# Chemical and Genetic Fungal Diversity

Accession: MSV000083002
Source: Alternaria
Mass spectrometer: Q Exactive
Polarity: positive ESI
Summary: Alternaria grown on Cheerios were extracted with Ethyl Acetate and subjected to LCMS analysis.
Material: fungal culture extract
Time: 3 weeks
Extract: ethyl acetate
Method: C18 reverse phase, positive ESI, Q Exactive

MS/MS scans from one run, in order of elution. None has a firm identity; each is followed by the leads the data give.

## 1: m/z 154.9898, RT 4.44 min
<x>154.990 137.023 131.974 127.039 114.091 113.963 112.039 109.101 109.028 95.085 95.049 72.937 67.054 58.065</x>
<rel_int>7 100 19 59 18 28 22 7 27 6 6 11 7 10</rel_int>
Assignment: Probably not a sample metabolite as such: iron adduct ion, FeC4H7N2O+. A better scan would help confirm this.

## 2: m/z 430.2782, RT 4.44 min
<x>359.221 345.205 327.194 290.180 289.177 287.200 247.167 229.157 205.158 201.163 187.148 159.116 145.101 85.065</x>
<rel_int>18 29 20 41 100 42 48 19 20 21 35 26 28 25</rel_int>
<label>"C22H31O4+ (H9NO3 lost)" "C21H29O4+ (CH11NO3 lost)" "C21H27O3+" "" "" "C19H27O2+" "" "" "C14H21O+" "C15H21+" "C14H19+" "C12H15+" "C11H13+" "C5H9O+"</label>
Assignment: Best ion formula, uncertain: C22H40NO7+. A better scan would help confirm this.

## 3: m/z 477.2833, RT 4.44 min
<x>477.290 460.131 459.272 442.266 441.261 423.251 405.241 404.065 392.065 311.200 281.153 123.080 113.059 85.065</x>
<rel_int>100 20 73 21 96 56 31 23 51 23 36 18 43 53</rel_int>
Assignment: Mass differences fit H2O to 459.272, 3 H2O to 423.251. Low-mass fragments fit 123.080 C8H11O+, 113.059 C6H9O2+, 85.065 C5H9O+. No confident formula. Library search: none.
